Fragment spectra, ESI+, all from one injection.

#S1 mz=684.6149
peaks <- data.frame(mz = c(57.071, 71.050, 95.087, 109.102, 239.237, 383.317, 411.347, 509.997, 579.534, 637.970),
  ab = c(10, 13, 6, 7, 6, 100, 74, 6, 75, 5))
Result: Likely formula C41H78O6 ([M+NH4]+, ion C41H82NO6+). Observed at 31.7 min.

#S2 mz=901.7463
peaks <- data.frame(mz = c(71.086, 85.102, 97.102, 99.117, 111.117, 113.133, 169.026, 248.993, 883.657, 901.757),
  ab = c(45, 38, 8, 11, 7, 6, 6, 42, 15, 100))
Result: By mass alone: 113.133 C8H17+, 111.117 C8H15+, 99.117 C7H15+, 97.102 C7H13+, 85.102 C6H13+, 71.086 C5H11+. Observed at 31.7 min.

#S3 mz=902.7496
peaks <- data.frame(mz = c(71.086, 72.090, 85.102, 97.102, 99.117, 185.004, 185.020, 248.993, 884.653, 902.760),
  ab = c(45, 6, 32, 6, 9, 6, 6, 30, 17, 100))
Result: By mass alone: 99.117 C7H15+, 97.102 C7H13+, 85.102 C6H13+, 71.086 C5H11+. Observed at 31.7 min.

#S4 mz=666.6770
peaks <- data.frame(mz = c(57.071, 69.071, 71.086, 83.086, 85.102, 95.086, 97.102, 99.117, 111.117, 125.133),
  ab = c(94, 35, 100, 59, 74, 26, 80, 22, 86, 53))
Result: [M+NH4]+ of C43H84O3; a weak lead is CC(=CCOCC(CO)OCC=C(C)CCCC(C)CCCC(C)CCCC(C)C)CCCC(C)CCCC(C)CCCC(C)C or something close to it. Estimated probability 0.50. Observed at 31.8 min.
Ranked candidates for C43H84O3 [M+NH4]+: 0.26 CC(=CCOCC(CO)OCC=C(C)CCCC(C)CCCC(C)CCCC(C)C)CCCC(C)CCCC(C)CCCC(C)C | 0.74 something else
Peaks: 57.071 = C4H9+ | 69.071 = C5H9+ | 71.086 = C5H11+ | 83.086 = C6H11+ | 85.102 = C6H13+ | 95.086 = C7H11+ | 97.102 = C7H13+ | 99.117 = C7H15+ | 111.117 = C8H15+ | 125.133 = C9H17+

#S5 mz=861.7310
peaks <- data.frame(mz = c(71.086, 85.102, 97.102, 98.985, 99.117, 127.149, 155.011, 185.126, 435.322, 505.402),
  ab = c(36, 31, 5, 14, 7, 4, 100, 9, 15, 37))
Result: By mass alone: 99.117 C7H15+, 85.102 C6H13+. Observed at 31.8 min.

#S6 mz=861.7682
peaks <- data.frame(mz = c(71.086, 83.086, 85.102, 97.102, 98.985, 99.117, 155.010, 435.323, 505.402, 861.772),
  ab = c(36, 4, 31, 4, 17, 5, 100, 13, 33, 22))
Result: By mass alone: 99.117 C7H15+, 85.102 C6H13+, 71.086 C5H11+. Observed at 31.8 min.

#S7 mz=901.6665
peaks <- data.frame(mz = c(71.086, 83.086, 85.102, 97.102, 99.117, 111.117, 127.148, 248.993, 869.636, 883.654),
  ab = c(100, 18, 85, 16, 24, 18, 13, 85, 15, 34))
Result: [M+H]+ of C47H98O11P2; a weak lead is PGP-Me, COP(=O)(O)OCC(O)COP(=O)(O)OCC(COCCC(C)CCCC(C)CCCC(C)CCCC(C)C)OCCC(C)CCCC(C)CCCC(C)CCCC(C)C or something close to it. Estimated probability 0.54. Observed at 31.8 min.
Ranked candidates for C47H98O11P2 [M+H]+: 0.54 PGP-Me, COP(=O)(O)OCC(O)COP(=O)(O)OCC(COCCC(C)CCCC(C)CCCC(C)CCCC(C)C)OCCC(C)CCCC(C)CCCC(C)CCCC(C)C | 0.46 something else
Peaks: 71.086 = C5H11+ | 83.086 = C6H11+ | 85.102 = C6H13+ | 97.102 = C7H13+ | 99.117 = C7H15+ | 111.117 = C8H15+ | 127.148 = C9H19+ | 248.993 = C4H11O8P2+

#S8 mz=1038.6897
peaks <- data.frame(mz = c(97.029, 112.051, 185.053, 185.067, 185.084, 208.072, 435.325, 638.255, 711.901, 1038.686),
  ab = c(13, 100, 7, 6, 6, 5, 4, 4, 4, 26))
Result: [M+H]+ of C52H101N3O13P2; a weak lead is CDP-2,3-bis-O-(phytanyl)-glycerol, CC(C)CCCC(C)CCCC(C)CCCC(C)CCOCC(COP(=O)(O)OP(=O)(O)OCC1OC(n2ccc(N)nc2=O)C(O)C1O)OCCC(C)CCCC(C)CCCC(C)CCCC(C)C or something close to it. Estimated probability 0.51. Observed at 31.8 min.
Ranked candidates for C52H101N3O13P2 [M+H]+: 0.35 CDP-2,3-bis-O-(phytanyl)-glycerol, CC(C)CCCC(C)CCCC(C)CCCC(C)CCOCC(COP(=O)(O)OP(=O)(O)OCC1OC(n2ccc(N)nc2=O)C(O)C1O)OCCC(C)CCCC(C)CCCC(C)CCCC(C)C | 0.65 something else
Peaks: 97.029 = C5H5O2+ | 112.051 = C4H6N3O+ | 185.067 = C5H13O7+ | 208.072 = C9H10N3O3+ | 1038.686 = C52H102N3O13P2+ (precursor)

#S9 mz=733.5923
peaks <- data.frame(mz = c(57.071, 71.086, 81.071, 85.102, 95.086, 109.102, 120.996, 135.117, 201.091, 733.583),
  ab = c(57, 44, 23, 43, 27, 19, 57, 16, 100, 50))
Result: By mass alone: 135.117 C10H15+, 109.102 C8H13+, 95.086 C7H11+, 85.102 C6H13+, 81.071 C6H9+. Observed at 31.8 min.

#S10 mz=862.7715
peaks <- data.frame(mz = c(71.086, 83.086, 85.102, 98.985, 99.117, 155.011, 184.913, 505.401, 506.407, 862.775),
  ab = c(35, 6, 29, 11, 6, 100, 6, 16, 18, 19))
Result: By mass alone: 99.117 C7H15+, 85.102 C6H13+, 71.086 C5H11+. Observed at 31.8 min.

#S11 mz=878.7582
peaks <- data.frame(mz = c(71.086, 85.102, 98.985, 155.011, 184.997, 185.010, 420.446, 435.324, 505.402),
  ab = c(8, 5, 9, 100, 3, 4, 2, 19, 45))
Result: By mass alone: 85.102 C6H13+, 71.086 C5H11+. Observed at 31.9 min.

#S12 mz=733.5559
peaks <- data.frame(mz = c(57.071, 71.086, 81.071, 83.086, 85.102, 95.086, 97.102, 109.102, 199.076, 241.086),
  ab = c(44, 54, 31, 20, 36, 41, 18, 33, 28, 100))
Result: Ion formula probably C51H73O3+. This ion alone may not settle the call. Estimated probability 0.84. Observed at 32.1 min.
Peaks: 57.071 = C4H9+ | 71.086 = C5H11+ | 81.071 = C6H9+ | 83.086 = C6H11+ | 85.102 = C6H13+ | 95.086 = C7H11+ | 97.102 = C7H13+ | 109.102 = C8H13+ | 199.076 = C13H11O2+

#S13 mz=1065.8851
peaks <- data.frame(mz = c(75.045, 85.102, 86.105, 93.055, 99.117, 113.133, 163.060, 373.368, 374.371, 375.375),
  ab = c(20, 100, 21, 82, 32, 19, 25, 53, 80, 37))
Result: By mass alone: 113.133 C8H17+, 99.117 C7H15+, 93.055 C3H9O3+, 85.102 C6H13+, 75.045 C3H7O2+. Observed at 32.1 min.

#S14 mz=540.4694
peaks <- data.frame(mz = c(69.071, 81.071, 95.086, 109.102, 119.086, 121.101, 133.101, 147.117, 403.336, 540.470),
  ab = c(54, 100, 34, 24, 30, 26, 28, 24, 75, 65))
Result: By mass alone: 121.101 C9H13+, 119.086 C9H11+, 109.102 C8H13+, 95.086 C7H11+, 81.071 C6H9+. Observed at 32.1 min.

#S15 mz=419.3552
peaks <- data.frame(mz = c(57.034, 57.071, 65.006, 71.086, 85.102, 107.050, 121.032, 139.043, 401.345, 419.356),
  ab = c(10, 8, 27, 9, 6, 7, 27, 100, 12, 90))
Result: By mass alone: 107.050 C7H7O+, 85.102 C6H13+. Candidate ion formulas, none certain: C24H51O3S+, score 0.08. Observed at 32.1 min.

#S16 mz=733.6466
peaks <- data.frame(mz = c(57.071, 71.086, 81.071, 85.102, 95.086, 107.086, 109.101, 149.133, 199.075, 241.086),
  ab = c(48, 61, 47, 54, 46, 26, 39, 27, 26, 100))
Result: By mass alone: 149.133 C11H17+, 109.101 C8H13+, 107.086 C8H11+, 95.086 C7H11+, 85.102 C6H13+, 81.071 C6H9+, 71.086 C5H11+. Observed at 32.2 min.

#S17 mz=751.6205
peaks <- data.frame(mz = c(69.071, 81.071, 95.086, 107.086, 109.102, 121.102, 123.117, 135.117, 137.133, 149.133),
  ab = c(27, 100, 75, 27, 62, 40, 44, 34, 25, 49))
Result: Ion formula probably C52H80NO2+. What was isolated is the M+1 isotope of that ion. Estimated probability 0.69. Observed at 32.2 min.

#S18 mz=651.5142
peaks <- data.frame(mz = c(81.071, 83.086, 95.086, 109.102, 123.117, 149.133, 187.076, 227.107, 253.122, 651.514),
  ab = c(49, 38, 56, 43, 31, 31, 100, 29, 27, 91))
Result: Likely formula C46H66O2 ([M+H]+, ion C46H67O2+). Likely class: Prenol lipids. Estimated probability 0.85. Observed at 32.2 min.
Ranked candidates for C46H66O2 [M+H]+: 0.49 menaquinol-7, CC(C)=CCCC(C)=CCCC(C)=CCCC(C)=CCCC(C)=CCCC(C)=CCCC(C)=CCc1c(C)c(O)c2ccccc2c1O | 0.03 COc1cc(CC=C(C)CCC=C(C)CCC=C(C)CCC=C(C)CCC=C(C)CCC=C(C)CCC=C(C)C)c(O)c2ccccc12 | 0.48 something else
Peaks: 81.071 = C6H9+ | 83.086 = C6H11+ | 95.086 = C7H11+ | 109.102 = C8H13+ | 123.117 = C9H15+ | 149.133 = C11H17+ | 187.076 = C12H11O2+ | 227.107 = C15H15O2+ | 651.514 = C46H67O2+ (precursor)

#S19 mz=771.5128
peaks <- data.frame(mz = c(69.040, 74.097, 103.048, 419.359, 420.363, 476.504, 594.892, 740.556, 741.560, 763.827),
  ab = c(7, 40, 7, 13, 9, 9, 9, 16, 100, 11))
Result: Ion formula probably C51H72KO3+. This ion alone may not settle the call. Observed at 32.2 min.

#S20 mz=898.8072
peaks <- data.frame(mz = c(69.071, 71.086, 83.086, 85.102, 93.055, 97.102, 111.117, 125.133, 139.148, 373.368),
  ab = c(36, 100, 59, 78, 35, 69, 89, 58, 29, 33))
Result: By mass alone: 125.133 C9H17+, 111.117 C8H15+, 97.102 C7H13+, 93.055 C3H9O3+, 85.102 C6H13+, 83.086 C6H11+, 71.086 C5H11+, 69.071 C5H9+. Observed at 32.2 min.

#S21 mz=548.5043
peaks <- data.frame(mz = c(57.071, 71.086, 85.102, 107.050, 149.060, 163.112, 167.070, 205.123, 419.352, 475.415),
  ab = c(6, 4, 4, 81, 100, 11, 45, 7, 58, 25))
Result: [M+NH4]+ of C35H62O3; probably Irganox 1076, CCCCCCCCCCCCCCCCCCOC(=O)CCc1cc(C(C)(C)C)c(O)c(C(C)(C)C)c1 or a near isomer. Likely class: Fatty Acyls. Estimated probability 0.73. Observed at 32.3 min.
Ranked candidates for C35H62O3 [M+NH4]+: 0.73 Irganox 1076, CCCCCCCCCCCCCCCCCCOC(=O)CCc1cc(C(C)(C)C)c(O)c(C(C)(C)C)c1 | 0.05 octadecyl 3-(2,3-ditert-butyl-4-hydroxyphenyl)propanoate, CCCCCCCCCCCCCCCCCCOC(=O)CCc1ccc(O)c(C(C)(C)C)c1C(C)(C)C | 0.22 something else
Peaks: 57.071 = C4H9+ | 71.086 = C5H11+ | 107.050 = C7H7O+ | 149.060 = C9H9O2+ | 163.112 = C11H15O+ | 167.070 = C9H11O3+ | 205.123 = C13H17O2+

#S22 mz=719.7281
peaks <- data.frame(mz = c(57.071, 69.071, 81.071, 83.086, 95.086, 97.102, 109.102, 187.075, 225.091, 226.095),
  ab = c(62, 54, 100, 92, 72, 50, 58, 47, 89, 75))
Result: By mass alone: 109.102 C8H13+, 97.102 C7H13+, 95.086 C7H11+, 83.086 C6H11+, 81.071 C6H9+. Observed at 32.3 min.

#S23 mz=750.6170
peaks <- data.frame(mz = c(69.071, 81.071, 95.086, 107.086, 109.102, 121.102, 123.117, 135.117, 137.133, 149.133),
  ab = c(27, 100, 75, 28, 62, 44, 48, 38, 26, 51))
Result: Likely formula C52H76O2 ([M+NH4]+, ion C52H80NO2+). Likely class: Prenol lipids. Estimated probability 0.77. Observed at 32.3 min.
Ranked candidates for C52H76O2 [M+NH4]+: 0.11 Methylmenaquinone MMK-8(VIII-H2), CC(=CCCC(C)=CCCC(C)=CCCC(C)=CCC1=C(C)C(=O)c2c(C)cccc2C1=O)CCC=C(C)CCC=C(C)CCC=C(C)CCCC(C)C | 0.89 something else
Peaks: 69.071 = C5H9+ | 81.071 = C6H9+ | 95.086 = C7H11+ | 107.086 = C8H11+ | 109.102 = C8H13+ | 121.102 = C9H13+ | 123.117 = C9H15+ | 135.117 = C10H15+ | 137.133 = C10H17+ | 149.133 = C11H17+

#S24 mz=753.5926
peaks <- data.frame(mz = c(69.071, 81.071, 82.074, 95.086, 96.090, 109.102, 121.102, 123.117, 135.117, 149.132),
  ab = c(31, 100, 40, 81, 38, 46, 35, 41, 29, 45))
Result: By mass alone: 135.117 C10H15+, 123.117 C9H15+, 121.102 C9H13+, 109.102 C8H13+, 95.086 C7H11+, 81.071 C6H9+. Observed at 32.3 min.

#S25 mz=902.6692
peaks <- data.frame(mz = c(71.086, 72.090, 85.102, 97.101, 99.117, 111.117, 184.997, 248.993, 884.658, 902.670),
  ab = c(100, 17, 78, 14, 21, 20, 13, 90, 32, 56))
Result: Likely formula C47H98O11P2 ([M+H]+, ion C47H99O11P2+). What was isolated is the M+1 isotope of that ion. Estimated probability 0.74. Observed at 32.3 min.

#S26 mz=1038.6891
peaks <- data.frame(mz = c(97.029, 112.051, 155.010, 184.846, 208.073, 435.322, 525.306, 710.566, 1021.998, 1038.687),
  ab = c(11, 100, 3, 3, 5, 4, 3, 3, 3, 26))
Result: [M+H]+ of C52H101N3O13P2; a weak lead is CDP-2,3-bis-O-(phytanyl)-glycerol, CC(C)CCCC(C)CCCC(C)CCCC(C)CCOCC(COP(=O)(O)OP(=O)(O)OCC1OC(n2ccc(N)nc2=O)C(O)C1O)OCCC(C)CCCC(C)CCCC(C)CCCC(C)C or something close to it. Estimated probability 0.51. Observed at 32.4 min.
Ranked candidates for C52H101N3O13P2 [M+H]+: 0.35 CDP-2,3-bis-O-(phytanyl)-glycerol, CC(C)CCCC(C)CCCC(C)CCCC(C)CCOCC(COP(=O)(O)OP(=O)(O)OCC1OC(n2ccc(N)nc2=O)C(O)C1O)OCCC(C)CCCC(C)CCCC(C)CCCC(C)C | 0.65 something else
Peaks: 97.029 = C5H5O2+ | 112.051 = C4H6N3O+ | 208.073 = C9H10N3O3+ | 1038.687 = C52H102N3O13P2+ (precursor)

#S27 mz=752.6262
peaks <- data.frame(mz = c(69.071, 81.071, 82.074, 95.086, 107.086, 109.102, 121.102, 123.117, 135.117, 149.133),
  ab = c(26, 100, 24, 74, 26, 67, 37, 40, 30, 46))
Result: Ion formula probably C52H80NO2+. What was isolated is the M+2 isotope of that ion. Estimated probability 0.64. Observed at 32.4 min.

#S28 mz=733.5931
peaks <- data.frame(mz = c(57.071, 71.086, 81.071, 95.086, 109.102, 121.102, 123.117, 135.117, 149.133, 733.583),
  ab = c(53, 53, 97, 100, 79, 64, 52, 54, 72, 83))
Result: Likely formula C52H76O2 ([M+H]+, ion C52H77O2+). Likely class: Prenol lipids. Estimated probability 0.71. Observed at 32.5 min.
Peaks: 57.071 = C4H9+ | 71.086 = C5H11+ | 81.071 = C6H9+ | 95.086 = C7H11+ | 109.102 = C8H13+ | 121.102 = C9H13+ | 123.117 = C9H15+ | 135.117 = C10H15+ | 149.133 = C11H17+

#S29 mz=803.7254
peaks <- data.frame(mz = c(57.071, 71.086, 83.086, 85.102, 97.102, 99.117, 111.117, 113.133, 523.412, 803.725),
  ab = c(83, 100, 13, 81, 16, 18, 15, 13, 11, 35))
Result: Ion formula probably C48H100O6P+. Estimated probability 0.56. Observed at 32.6 min.
Peaks: 57.071 = C4H9+ | 71.086 = C5H11+ | 83.086 = C6H11+ | 85.102 = C6H13+ | 97.102 = C7H13+ | 99.117 = C7H15+ | 111.117 = C8H15+ | 113.133 = C8H17+ | 803.725 = C48H100O6P+ (precursor)

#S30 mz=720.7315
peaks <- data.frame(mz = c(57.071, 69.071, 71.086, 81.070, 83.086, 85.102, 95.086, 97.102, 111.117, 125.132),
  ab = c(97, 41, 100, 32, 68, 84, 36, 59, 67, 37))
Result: By mass alone: 111.117 C8H15+, 97.102 C7H13+, 95.086 C7H11+, 85.102 C6H13+, 83.086 C6H11+, 81.070 C6H9+. Observed at 32.7 min.

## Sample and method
Organism or sample type: Halapricum desulfurican
Acquired on: Q Exactive
Material: archaeal cells, intact polar lipids
Strain: HSR12-1
Data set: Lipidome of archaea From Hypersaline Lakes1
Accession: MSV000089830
